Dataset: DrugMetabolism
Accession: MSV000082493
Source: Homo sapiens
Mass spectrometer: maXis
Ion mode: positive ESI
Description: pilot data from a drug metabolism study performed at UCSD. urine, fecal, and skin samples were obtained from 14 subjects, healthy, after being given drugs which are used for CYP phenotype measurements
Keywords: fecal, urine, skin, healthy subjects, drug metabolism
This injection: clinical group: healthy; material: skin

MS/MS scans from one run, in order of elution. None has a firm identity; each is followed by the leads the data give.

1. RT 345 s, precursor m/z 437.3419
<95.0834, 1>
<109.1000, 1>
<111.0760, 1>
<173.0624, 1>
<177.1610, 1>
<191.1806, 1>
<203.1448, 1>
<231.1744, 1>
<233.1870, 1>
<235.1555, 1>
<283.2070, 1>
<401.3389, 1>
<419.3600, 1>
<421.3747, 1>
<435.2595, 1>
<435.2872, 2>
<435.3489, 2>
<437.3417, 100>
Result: Ion formula probably C30H45O2+. A better scan would help confirm this.

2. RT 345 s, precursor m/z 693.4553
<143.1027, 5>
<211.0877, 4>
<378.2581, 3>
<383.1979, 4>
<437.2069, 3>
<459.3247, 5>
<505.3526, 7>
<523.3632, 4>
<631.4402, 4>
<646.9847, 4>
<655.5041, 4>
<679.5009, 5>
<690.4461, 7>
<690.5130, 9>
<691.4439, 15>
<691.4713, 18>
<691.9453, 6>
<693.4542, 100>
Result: The ion is C37H66NaO10+. This ion alone may not settle the call.

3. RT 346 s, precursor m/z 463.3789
<187.1478, 11> C14H19+
<205.1217, 11> C13H17O2+
<227.1769, 13> C17H23+
<241.1929, 12> C18H25+
<287.1995, 18>
<381.3521, 41> C28H45+ loss of CH6O4
<382.3555, 15>
<383.3135, 19> C23H43O4+ loss of C6H8
<399.3598, 46> C28H47O+ loss of CH2O2 + H2O
<400.3655, 22>
<409.3486, 29> C29H45O+ loss of 3 H2O
<410.3460, 12>
<427.3604, 100>
<428.3676, 32>
<445.3720, 35>
<446.3711, 16>
<461.3950, 9>
<463.3738, 33> C29H51O4+ precursor
Result: Ion formula probably C29H51O4+. A better scan would help confirm this.

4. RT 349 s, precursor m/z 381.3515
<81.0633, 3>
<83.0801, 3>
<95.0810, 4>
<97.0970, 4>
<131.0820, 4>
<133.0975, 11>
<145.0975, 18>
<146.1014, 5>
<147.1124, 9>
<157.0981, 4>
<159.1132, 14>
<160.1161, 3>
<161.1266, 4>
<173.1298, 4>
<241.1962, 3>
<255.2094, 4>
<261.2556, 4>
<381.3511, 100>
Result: Ion formula probably C28H45+. A better scan would help confirm this.

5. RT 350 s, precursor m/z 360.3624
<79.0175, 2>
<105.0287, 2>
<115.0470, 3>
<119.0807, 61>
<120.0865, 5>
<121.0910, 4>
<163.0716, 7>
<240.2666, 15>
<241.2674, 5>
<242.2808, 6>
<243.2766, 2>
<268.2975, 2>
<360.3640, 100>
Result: The ion is C25H46N+. A better scan would help confirm this.

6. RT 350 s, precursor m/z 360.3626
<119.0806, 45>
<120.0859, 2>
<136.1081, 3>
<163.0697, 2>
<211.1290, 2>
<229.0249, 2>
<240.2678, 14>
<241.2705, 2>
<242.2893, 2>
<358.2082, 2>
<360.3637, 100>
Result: The ion is C25H46N+. A better scan would help confirm this.

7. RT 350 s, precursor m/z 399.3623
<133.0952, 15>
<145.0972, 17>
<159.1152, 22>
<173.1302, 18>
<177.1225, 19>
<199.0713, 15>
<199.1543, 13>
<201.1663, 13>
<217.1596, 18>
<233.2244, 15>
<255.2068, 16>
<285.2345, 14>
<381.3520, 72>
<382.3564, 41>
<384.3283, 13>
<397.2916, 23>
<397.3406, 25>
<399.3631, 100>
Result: Ion formula probably C28H47O+.

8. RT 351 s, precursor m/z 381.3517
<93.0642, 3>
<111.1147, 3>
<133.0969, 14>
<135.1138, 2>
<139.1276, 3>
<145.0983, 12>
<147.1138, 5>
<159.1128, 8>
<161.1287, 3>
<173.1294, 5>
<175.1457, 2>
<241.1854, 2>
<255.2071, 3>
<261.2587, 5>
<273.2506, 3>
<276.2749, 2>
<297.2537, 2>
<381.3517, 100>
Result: Ion formula probably C28H45+. A better scan would help confirm this.

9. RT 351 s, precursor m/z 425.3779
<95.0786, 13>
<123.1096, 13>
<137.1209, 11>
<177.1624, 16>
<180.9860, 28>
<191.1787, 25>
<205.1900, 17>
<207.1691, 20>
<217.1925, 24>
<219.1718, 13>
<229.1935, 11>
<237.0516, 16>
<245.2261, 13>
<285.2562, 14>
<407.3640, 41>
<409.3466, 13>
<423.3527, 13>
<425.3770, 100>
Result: The ion is C30H49O+.

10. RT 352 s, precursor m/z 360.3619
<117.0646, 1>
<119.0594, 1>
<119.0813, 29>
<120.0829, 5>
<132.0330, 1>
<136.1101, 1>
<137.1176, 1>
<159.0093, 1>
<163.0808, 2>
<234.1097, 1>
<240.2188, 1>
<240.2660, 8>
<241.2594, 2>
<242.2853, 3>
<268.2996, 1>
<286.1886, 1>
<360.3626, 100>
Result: The ion is C25H46N+. A better scan would help confirm this.

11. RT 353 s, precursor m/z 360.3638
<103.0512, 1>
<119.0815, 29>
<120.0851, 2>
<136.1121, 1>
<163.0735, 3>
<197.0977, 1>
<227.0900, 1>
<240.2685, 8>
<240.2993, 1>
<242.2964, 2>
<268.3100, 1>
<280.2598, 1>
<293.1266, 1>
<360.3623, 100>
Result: The ion is C25H46N+. A better scan would help confirm this.

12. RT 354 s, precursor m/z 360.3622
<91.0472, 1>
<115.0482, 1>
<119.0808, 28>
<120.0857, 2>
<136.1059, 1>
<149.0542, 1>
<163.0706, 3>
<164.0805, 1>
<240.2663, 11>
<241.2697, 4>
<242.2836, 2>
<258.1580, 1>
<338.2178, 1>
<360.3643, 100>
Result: The ion is C25H46N+. A better scan would help confirm this.

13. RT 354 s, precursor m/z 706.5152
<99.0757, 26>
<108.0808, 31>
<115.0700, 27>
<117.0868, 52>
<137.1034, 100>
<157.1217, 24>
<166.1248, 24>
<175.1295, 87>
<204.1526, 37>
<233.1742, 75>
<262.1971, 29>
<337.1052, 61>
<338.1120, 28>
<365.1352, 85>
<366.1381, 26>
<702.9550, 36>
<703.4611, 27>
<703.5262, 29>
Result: Ion formula probably C41H73NO6P+. This ion alone may not settle the call.

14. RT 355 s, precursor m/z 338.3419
<83.0795, 2>
<97.0947, 2>
<109.0958, 2>
<111.1118, 4>
<114.0867, 3>
<128.1037, 2>
<135.1127, 3>
<149.1286, 2>
<184.1680, 2> C11H22NO+
<198.1833, 2> C12H24NO+
<212.1978, 2> C13H26NO+
<226.2142, 2> C14H28NO+
<240.2307, 2> C15H30NO+ loss of C7H14
<303.3030, 7> C22H39+ loss of H2O + NH3
<304.3082, 2>
<321.3149, 17> C22H41O+ loss of NH3
<322.3172, 5>
<338.3423, 100> C22H44NO+ precursor
Result: Probably FA 22:1 amide, C22H43NO, as [M+H]+. A better scan would help confirm this.

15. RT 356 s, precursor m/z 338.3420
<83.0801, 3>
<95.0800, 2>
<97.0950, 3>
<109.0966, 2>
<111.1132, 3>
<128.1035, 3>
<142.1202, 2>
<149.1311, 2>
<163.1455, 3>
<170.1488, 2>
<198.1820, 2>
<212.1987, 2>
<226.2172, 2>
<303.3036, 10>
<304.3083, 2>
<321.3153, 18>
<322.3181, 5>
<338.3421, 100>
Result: The ion is C22H44NO+. A better scan would help confirm this.
